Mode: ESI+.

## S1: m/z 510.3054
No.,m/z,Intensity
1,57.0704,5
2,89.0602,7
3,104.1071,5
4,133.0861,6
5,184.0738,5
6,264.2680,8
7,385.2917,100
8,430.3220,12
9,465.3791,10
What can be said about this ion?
Small ions: 104.1071 C5H14NO+, 89.0602 C4H9O2+. tR 234 s.

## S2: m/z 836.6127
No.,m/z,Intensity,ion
1,60.0815,5,C3H10N+
2,67.0549,5,C5H7+
3,79.0546,5,C6H7+
4,86.0969,35,C5H12N+
5,91.0546,6,C7H7+
6,124.9999,21,C2H6O4P+
7,184.0733,100,C5H15NO4P+
8,207.9982,6,
9,651.5336,21,
Which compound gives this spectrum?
Tentative composition C48H87NO8P+. This scan alone may not settle the call. tR 331 s.

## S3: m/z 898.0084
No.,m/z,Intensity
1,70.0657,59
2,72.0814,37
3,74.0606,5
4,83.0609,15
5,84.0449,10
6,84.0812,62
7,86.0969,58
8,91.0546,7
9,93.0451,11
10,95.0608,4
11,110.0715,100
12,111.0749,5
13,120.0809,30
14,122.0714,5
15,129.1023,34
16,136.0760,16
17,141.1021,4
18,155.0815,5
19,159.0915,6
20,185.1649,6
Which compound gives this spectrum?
Small ions: 159.0915 C10H11N2+, 122.0714 C6H8N3+, 120.0809 C8H10N+, 110.0715 C5H8N3+, 93.0451 C5H5N2+, 91.0546 C7H7+, 86.0969 C5H12N+, 84.0812 C5H10N+, 84.0449 C4H6NO+, 83.0609 C4H7N2+, 74.0606 C3H8NO+, 72.0814 C4H10N+, 70.0657 C4H8N+. tR 345 s.

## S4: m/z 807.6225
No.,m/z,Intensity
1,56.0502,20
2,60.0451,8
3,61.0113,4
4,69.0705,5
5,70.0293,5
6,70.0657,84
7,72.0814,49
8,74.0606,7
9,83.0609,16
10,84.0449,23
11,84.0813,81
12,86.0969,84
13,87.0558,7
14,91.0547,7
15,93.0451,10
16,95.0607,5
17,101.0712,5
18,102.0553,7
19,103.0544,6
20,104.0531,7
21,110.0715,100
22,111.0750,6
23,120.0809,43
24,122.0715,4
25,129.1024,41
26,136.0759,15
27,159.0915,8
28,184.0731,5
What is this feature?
Small ions: 159.0915 C10H11N2+, 120.0809 C8H10N+, 103.0544 C8H7+, 102.0553 C4H8NO2+, 101.0712 C4H9N2O+, 95.0607 C5H7N2+, 93.0451 C5H5N2+, 91.0547 C7H7+, 87.0558 C3H7N2O+, 86.0969 C5H12N+, 84.0813 C5H10N+, 84.0449 C4H6NO+, 83.0609 C4H7N2+, 74.0606 C3H8NO+, 72.0814 C4H10N+, 70.0657 C4H8N+, 70.0293 C3H4NO+, 60.0451 C2H6NO+, 56.0502 C3H6N+. tR 347 s.

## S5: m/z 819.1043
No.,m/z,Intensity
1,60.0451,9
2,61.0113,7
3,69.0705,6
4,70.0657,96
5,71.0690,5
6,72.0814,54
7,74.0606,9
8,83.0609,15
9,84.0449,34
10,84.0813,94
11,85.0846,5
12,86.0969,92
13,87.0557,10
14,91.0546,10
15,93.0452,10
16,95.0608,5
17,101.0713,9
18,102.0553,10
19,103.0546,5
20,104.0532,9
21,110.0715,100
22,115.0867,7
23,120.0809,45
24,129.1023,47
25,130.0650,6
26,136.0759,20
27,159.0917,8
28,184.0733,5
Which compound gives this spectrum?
Small ions: 159.0917 C10H11N2+, 130.0650 C9H8N+, 120.0809 C8H10N+, 115.0867 C5H11N2O+, 110.0715 C5H8N3+, 103.0546 C8H7+, 102.0553 C4H8NO2+, 101.0713 C4H9N2O+, 95.0608 C5H7N2+, 93.0452 C5H5N2+, 91.0546 C7H7+, 87.0557 C3H7N2O+, 86.0969 C5H12N+, 84.0813 C5H10N+, 84.0449 C4H6NO+, 83.0609 C4H7N2+, 74.0606 C3H8NO+, 72.0814 C4H10N+, 70.0657 C4H8N+, 69.0705 C5H9+, 60.0451 C2H6NO+. tR 350 s.

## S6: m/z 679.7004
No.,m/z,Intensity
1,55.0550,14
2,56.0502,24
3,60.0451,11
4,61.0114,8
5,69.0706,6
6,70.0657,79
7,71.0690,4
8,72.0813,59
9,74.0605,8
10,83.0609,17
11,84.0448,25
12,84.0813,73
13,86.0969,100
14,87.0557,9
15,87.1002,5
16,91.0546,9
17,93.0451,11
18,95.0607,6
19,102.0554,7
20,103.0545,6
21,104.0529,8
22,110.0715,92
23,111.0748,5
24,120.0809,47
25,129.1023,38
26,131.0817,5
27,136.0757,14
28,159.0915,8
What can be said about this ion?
Small ions: 159.0915 C10H11N2+, 120.0809 C8H10N+, 110.0715 C5H8N3+, 103.0545 C8H7+, 102.0554 C4H8NO2+, 95.0607 C5H7N2+, 93.0451 C5H5N2+, 91.0546 C7H7+, 87.0557 C3H7N2O+, 86.0969 C5H12N+, 84.0813 C5H10N+, 84.0448 C4H6NO+, 83.0609 C4H7N2+, 74.0605 C3H8NO+, 72.0813 C4H10N+, 70.0657 C4H8N+, 69.0706 C5H9+, 60.0451 C2H6NO+, 56.0502 C3H6N+, 55.0550 C4H7+. tR 351 s.

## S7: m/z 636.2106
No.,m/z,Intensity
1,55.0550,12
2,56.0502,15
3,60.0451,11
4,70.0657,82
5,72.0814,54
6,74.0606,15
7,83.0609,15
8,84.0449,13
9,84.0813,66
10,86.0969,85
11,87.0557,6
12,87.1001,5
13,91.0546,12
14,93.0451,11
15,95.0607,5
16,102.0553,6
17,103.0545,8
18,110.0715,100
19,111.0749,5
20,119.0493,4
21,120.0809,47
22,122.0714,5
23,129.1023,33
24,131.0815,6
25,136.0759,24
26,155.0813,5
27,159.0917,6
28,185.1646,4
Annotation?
Small ions: 159.0917 C10H11N2+, 131.0815 C5H11N2O2+, 122.0714 C6H8N3+, 120.0809 C8H10N+, 110.0715 C5H8N3+, 103.0545 C8H7+, 102.0553 C4H8NO2+, 93.0451 C5H5N2+, 91.0546 C7H7+, 87.0557 C3H7N2O+, 86.0969 C5H12N+, 84.0813 C5H10N+, 84.0449 C4H6NO+, 83.0609 C4H7N2+, 74.0606 C3H8NO+, 72.0814 C4H10N+, 70.0657 C4H8N+, 60.0451 C2H6NO+, 56.0502 C3H6N+, 55.0550 C4H7+. tR 353 s.

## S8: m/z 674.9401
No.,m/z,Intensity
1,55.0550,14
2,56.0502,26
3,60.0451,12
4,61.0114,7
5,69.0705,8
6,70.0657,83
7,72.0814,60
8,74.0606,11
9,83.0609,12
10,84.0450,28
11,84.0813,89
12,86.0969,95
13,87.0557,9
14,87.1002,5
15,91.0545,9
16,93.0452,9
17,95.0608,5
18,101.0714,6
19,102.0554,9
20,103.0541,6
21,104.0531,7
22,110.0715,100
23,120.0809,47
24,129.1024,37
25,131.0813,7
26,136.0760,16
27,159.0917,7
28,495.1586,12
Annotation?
Small ions: 159.0917 C10H11N2+, 131.0813 C5H11N2O2+, 120.0809 C8H10N+, 103.0541 C8H7+, 102.0554 C4H8NO2+, 101.0714 C4H9N2O+, 95.0608 C5H7N2+, 93.0452 C5H5N2+, 91.0545 C7H7+, 87.0557 C3H7N2O+, 86.0969 C5H12N+, 84.0813 C5H10N+, 84.0450 C4H6NO+, 83.0609 C4H7N2+, 74.0606 C3H8NO+, 72.0814 C4H10N+, 70.0657 C4H8N+, 69.0705 C5H9+, 60.0451 C2H6NO+, 56.0502 C3H6N+, 55.0550 C4H7+. tR 353 s.

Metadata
Source: Golden Syrian hamster
Mass spectrometer: Q Exactive Plus
Sample metadata: health: infected with Leishmania donovani; material: spleen; method: C8 column, positive mode, Q Exactive Plus; treatment: no antibiotics
Data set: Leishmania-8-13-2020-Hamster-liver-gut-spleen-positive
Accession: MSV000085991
